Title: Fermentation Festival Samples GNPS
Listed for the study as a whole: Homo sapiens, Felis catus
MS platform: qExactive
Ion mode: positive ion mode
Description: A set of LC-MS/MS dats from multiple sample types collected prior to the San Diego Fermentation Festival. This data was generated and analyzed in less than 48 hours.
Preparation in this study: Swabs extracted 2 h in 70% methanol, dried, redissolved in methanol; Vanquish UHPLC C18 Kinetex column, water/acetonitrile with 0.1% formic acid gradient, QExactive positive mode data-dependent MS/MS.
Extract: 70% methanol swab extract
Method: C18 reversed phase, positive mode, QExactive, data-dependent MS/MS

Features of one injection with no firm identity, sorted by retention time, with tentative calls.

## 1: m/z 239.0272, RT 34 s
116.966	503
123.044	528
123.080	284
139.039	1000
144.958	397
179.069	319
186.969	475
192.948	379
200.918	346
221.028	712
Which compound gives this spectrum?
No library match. No confident formula.

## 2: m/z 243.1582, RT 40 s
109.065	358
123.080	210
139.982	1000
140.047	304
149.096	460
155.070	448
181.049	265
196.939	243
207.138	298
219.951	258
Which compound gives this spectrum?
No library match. No confident formula. Low-mass fragments fit 123.080 C8H11O+, 109.065 C7H9O+.

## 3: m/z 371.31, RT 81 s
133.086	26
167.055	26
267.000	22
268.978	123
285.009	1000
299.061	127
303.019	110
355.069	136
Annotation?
Reads as siloxane background ion. Confidence 0.95.

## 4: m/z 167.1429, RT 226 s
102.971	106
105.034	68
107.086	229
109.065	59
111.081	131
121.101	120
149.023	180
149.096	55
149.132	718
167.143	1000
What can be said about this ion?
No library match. No confident formula. Low-mass fragments fit 149.132 C11H17+, 121.101 C9H13+, 111.081 C7H11O+, 109.065 C7H9O+, 107.086 C8H11+.

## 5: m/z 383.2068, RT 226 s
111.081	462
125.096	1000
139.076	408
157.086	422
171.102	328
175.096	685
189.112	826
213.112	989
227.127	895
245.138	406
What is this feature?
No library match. No confident formula. Low-mass fragments fit 171.102 C9H15O3+, 157.086 C8H13O3+, 125.096 C8H13O+, 111.081 C7H11O+.

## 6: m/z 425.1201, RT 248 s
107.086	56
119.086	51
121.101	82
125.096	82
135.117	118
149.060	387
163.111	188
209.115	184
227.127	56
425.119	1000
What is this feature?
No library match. No confident formula. Low-mass fragments fit 135.117 C10H15+, 125.096 C8H13O+, 121.101 C9H13+, 119.086 C9H11+, 107.086 C8H11+.

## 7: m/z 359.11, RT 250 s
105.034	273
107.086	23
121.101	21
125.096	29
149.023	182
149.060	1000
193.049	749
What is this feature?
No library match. No confident formula.

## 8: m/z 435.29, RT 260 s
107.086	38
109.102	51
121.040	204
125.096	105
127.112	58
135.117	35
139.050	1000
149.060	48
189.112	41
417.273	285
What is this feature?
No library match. No confident formula. Low-mass fragments fit 139.050 C6H7N2O2+, 127.112 C8H15O+, 125.096 C8H13O+, 109.102 C8H13+.

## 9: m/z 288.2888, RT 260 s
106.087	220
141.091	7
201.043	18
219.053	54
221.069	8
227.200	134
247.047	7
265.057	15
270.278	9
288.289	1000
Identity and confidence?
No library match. No confident formula. Low-mass fragments fit 106.087 C4H12NO2+.

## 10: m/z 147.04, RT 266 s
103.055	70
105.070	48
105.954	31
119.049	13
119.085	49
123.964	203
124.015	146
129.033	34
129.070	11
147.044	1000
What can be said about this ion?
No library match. No confident formula.

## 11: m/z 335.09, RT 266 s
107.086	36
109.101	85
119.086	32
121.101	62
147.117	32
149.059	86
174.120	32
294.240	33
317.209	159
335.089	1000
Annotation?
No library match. No confident formula. Low-mass fragments fit 147.117 C11H15+, 121.101 C9H13+, 119.086 C9H11+, 109.101 C8H13+, 107.086 C8H11+.

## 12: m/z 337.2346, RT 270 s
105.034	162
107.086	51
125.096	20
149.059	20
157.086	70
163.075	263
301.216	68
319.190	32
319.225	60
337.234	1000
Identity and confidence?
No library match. No confident formula. Low-mass fragments fit 157.086 C8H13O3+, 125.096 C8H13O+, 107.086 C8H11+.

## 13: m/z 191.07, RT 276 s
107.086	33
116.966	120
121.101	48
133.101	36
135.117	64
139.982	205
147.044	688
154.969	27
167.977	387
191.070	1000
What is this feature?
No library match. No confident formula.

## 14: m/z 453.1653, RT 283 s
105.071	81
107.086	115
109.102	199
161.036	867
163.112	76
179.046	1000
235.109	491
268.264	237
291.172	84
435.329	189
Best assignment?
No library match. No confident formula. Low-mass fragments fit 163.112 C11H15O+, 109.102 C8H13+, 107.086 C8H11+.

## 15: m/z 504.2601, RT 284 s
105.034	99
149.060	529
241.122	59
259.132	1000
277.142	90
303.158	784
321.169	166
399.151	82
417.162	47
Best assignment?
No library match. No confident formula.

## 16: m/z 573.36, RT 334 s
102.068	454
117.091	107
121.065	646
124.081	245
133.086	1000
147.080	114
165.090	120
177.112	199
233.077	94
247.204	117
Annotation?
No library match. No confident formula. Low-mass fragments fit 133.086 C6H13O3+, 121.065 C8H9O+, 117.091 C6H13O2+.

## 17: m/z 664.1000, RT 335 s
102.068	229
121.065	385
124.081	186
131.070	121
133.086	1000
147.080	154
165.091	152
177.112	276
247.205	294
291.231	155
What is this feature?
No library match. No confident formula. Low-mass fragments fit 133.086 C6H13O3+, 131.070 C6H11O3+, 121.065 C8H9O+.

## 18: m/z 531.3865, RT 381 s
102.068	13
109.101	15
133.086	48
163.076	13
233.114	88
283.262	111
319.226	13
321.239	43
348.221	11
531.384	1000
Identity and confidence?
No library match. No confident formula. Low-mass fragments fit 133.086 C6H13O3+, 109.101 C8H13+.

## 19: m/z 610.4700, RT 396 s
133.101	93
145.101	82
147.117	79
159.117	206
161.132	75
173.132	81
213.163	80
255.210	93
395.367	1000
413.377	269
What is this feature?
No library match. No confident formula. Low-mass fragments fit 173.132 C13H17+, 161.132 C12H17+, 159.117 C12H15+, 147.117 C11H15+, 145.101 C11H13+, 133.101 C10H13+.

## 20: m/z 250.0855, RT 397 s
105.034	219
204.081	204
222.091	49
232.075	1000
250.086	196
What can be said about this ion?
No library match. No confident formula.

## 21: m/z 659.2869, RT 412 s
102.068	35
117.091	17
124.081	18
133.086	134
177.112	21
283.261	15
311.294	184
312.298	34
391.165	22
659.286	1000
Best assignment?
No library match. No confident formula. Low-mass fragments fit 133.086 C6H13O3+, 117.091 C6H13O2+.

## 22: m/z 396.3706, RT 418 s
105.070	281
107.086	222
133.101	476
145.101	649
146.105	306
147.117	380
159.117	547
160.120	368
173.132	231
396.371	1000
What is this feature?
Tentative composition C29H47+. What was isolated is the M+1 isotope of that ion. Confidence 0.80.

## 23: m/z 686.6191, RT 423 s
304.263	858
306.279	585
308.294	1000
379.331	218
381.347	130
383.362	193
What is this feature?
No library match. No confident formula.

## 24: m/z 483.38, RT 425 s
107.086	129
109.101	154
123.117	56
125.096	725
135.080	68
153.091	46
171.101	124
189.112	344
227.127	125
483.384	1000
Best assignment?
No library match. No confident formula. Low-mass fragments fit 171.101 C9H15O3+, 135.080 C9H11O+, 125.096 C8H13O+, 123.117 C9H15+, 109.101 C8H13+, 107.086 C8H11+.

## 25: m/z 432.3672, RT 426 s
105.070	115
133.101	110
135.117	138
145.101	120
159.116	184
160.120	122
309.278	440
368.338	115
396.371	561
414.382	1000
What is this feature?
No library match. No confident formula. Low-mass fragments fit 159.116 C12H15+, 145.101 C11H13+, 135.117 C10H15+, 133.101 C10H13+, 105.070 C8H9+.

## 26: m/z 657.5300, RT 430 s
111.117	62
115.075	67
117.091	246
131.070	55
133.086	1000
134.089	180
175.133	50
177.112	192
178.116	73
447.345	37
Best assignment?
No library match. No confident formula. Low-mass fragments fit 133.086 C6H13O3+, 131.070 C6H11O3+, 117.091 C6H13O2+, 115.075 C6H11O2+, 111.117 C8H15+.

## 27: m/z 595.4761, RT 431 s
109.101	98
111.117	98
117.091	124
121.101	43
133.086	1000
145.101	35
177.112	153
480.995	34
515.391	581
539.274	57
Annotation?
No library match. No confident formula. Low-mass fragments fit 133.086 C6H13O3+, 117.091 C6H13O2+, 111.117 C8H15+, 109.101 C8H13+.

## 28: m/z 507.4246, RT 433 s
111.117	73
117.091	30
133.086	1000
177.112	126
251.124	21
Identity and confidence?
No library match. No confident formula. Low-mass fragments fit 133.086 C6H13O3+, 111.117 C8H15+.

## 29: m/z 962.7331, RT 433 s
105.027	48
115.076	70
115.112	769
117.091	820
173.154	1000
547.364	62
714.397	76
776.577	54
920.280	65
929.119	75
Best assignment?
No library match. No confident formula. Low-mass fragments fit 173.154 C10H21O2+, 117.091 C6H13O2+, 115.112 C7H15O+, 115.076 C6H11O2+.

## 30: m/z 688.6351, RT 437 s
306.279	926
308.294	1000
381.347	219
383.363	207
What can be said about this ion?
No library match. No confident formula.
